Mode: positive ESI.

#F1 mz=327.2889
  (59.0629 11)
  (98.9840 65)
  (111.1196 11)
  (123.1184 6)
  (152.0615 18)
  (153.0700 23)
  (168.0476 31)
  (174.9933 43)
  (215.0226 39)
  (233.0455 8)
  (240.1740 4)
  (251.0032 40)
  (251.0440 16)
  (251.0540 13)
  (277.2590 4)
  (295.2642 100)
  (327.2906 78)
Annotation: Best ion formula, uncertain: C20H39O3+. RT 179 s.

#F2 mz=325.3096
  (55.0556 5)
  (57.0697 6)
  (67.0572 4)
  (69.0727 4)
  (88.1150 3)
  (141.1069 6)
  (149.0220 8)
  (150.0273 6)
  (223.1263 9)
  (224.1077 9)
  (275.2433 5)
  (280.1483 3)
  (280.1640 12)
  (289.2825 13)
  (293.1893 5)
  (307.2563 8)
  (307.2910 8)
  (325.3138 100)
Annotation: Low-mass fragments fit 57.0697 C4H9+. RT 191 s.

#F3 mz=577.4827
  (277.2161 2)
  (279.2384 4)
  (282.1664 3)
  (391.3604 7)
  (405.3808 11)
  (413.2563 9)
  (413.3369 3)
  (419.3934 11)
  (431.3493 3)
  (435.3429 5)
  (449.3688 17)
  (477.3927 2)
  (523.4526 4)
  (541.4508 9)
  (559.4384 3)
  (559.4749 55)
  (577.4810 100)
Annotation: Best ion formula, uncertain: C36H65O5+. RT 200 s.

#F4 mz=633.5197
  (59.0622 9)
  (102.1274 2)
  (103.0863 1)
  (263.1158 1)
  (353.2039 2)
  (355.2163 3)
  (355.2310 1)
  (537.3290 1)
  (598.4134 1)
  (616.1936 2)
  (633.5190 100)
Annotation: The ion is C38H69N2O5+. This ion alone may not settle the call. RT 172 s.

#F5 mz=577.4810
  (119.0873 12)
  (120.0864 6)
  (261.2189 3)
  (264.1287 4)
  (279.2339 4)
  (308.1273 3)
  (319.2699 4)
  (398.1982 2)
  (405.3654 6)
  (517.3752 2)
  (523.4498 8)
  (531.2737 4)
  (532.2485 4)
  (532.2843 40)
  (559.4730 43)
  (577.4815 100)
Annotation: Precursor loses H2O to 559.4730, 3 H2O to 523.4498. RT 177 s.

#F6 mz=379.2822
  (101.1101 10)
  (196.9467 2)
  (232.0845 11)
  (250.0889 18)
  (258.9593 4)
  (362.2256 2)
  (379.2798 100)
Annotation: The ion is C21H40NaO4+. This ion alone may not settle the call. RT 179 s.

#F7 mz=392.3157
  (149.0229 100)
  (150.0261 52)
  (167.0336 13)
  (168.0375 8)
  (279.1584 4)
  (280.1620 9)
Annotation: Best ion formula, uncertain: C24H42NO3+. The call may need more than this one scan. RT 214 s.
Peak assignments: 149.0229 C8H5O3+

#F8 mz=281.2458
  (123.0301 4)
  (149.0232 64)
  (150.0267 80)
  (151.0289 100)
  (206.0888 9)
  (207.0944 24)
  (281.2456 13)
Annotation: Best ion formula, uncertain: C18H33O2+. The call may need more than this one scan. Some main peaks are unassigned, so the spectrum may be mixed. RT 170 s.

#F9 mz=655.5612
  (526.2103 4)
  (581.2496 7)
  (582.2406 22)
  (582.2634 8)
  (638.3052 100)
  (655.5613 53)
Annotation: Best ion formula, uncertain: C38H75N2O6+. This ion alone may not settle the call. Some main peaks are unassigned, so the spectrum may be mixed. RT 193 s.

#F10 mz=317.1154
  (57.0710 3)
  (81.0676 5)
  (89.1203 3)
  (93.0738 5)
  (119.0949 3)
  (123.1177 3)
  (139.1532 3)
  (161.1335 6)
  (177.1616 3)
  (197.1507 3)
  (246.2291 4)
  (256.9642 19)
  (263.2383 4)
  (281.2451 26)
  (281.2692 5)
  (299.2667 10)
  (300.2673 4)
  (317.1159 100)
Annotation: The ion is C16H22KO4+. This ion alone may not settle the call. RT 177 s.

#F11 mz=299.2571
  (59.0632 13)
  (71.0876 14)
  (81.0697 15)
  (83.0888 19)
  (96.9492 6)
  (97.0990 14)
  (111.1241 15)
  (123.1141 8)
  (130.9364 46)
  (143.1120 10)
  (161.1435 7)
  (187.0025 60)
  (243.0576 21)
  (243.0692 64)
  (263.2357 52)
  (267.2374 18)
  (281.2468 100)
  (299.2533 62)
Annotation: Precursor loses H2O to 281.2468, 2 H2O to 263.2357. Low-mass fragments fit 81.0697 C6H9+. RT 176 s.

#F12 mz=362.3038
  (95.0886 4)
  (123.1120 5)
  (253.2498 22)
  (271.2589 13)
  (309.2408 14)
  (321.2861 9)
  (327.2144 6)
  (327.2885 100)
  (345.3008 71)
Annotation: Best ion formula, uncertain: C21H41NNaO2+. This ion alone may not settle the call. RT 200 s.

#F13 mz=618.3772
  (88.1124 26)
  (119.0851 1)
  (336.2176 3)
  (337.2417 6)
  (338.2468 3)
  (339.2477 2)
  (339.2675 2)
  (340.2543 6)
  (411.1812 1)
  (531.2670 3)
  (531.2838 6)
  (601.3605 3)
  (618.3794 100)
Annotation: Low-mass fragments fit 119.0851 C9H11+, 88.1124 C5H14N+. RT 171 s.

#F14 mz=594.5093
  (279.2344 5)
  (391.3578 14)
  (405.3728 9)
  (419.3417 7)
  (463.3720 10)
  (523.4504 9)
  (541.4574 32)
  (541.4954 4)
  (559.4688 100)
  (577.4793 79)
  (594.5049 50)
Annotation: Likely formula C36H64O5 ([M+NH4]+, ion C36H68NO5+). RT 185 s.
Peak assignments: 594.5049 C36H68NO5+ (precursor); 577.4793 C36H65O5+; 559.4688 C36H63O4+; 523.4504 C36H59O2+; 405.3728 C27H49O2+; 391.3578 C26H47O2+

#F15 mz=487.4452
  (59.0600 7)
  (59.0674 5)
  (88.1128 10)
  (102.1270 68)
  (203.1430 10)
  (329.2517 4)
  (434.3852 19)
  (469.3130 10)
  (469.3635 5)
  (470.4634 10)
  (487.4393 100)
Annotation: Low-mass fragments fit 102.1270 C6H16N+, 88.1128 C5H14N+, 59.0600 C2H7N2+. Tentative formulas, best first: C28H59N2O4+ (score 0.41, explains 63%). RT 184 s.

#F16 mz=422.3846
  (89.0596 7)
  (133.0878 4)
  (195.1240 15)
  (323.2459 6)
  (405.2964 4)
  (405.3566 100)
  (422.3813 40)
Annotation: Precursor loses NH3 to 405.3566. Low-mass fragments fit 89.0596 C4H9O2+. RT 192 s.

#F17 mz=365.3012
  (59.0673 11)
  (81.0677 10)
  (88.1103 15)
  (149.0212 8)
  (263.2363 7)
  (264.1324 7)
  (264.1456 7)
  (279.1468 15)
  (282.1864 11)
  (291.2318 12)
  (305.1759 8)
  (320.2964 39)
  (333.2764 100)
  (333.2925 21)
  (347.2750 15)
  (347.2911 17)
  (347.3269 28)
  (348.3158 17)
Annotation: Precursor loses H2O to 347.2911, CH4O to 333.2764. RT 210 s.

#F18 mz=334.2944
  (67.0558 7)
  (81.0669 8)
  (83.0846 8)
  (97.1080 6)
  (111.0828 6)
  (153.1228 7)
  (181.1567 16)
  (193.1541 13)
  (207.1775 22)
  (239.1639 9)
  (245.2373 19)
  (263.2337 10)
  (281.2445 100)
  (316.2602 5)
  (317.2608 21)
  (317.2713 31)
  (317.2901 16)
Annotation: The ion is C18H40NO4+. This scan alone may not settle the call. Some main peaks are unassigned, so the spectrum may be mixed. RT 181 s.

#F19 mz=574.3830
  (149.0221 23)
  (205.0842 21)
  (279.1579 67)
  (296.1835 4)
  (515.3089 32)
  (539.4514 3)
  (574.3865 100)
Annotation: Likely formula C28H58NO7P ([M+Na]+, ion C28H58NNaO7P+). Class: Glycerophospholipids. RT 198 s.
Peak assignments: 574.3865 C28H58NNaO7P+ (precursor); 515.3089 C25H49NaO7P+; 296.1835 C14H27NNaO4+

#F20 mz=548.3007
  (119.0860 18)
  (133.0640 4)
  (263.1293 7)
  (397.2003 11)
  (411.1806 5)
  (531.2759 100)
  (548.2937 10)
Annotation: Likely formula C33H38O6 ([M+NH4]+, ion C33H42NO6+). RT 180 s.
Peak assignments: 531.2759 C33H39O6+; 411.1806 C24H27O6+; 397.2003 C24H29O5+; 263.1293 C15H19O4+; 133.0640 C9H9O+; 119.0860 C9H11+

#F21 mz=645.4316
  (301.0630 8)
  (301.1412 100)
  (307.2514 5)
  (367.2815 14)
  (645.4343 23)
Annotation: Tentative formulas, best first: C33H61N2O10+ (score 0.10, explains 93%). RT 193 s.

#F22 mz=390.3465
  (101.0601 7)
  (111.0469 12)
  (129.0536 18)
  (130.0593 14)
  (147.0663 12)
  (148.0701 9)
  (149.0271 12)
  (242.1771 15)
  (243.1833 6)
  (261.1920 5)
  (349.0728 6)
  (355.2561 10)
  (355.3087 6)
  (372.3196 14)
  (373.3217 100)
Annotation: Precursor loses NH3 to 373.3217. Tentative formulas, best first: C24H44N3O+ (score 0.57, explains 23%). The first would be C24H43N3O as [M+H]+. If C24H44N3O+: fragments: 373.3217 C24H41N2O+, 355.3087 C24H39N2+. RT 202 s.

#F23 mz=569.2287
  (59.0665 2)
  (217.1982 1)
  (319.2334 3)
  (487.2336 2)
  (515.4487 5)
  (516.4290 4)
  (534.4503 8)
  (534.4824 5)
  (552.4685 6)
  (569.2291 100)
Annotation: Best ion formula, uncertain: C33H38KO6+. This ion alone may not settle the call. RT 185 s.

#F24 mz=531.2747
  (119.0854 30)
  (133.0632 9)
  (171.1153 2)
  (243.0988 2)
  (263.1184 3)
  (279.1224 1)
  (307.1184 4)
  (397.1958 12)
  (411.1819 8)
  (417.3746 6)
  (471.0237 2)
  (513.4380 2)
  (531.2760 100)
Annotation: Best ion formula, uncertain: C33H39O6+. This ion alone may not settle the call. RT 215 s.
Peak assignments: 531.2760 C33H39O6+ (precursor); 411.1819 C24H27O6+; 397.1958 C31H25+; 307.1184 C16H19O6+; 279.1224 C15H19O5+; 119.0854 C9H11+

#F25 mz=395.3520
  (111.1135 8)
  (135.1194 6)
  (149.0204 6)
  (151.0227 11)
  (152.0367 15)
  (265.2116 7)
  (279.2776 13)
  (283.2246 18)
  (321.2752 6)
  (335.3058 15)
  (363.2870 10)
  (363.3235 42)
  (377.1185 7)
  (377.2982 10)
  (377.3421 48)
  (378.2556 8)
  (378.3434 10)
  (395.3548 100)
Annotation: Best ion formula, uncertain: C25H47O3+. RT 211 s.

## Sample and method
Study design: Huh-7 (HuH-7 Lok) hepatoma cells with stable overexpression or shRNA knockdown of NAFLD-associated genes (GCKR, PPP1R3B, TM6SF2) were lipid-starved and loaded with oleic acid. Untargeted lipidomics compares each modified line with its vector or non-targeting control.
This injection: run type: pooled QC; method: positive mode QTOF lipidomics
Study: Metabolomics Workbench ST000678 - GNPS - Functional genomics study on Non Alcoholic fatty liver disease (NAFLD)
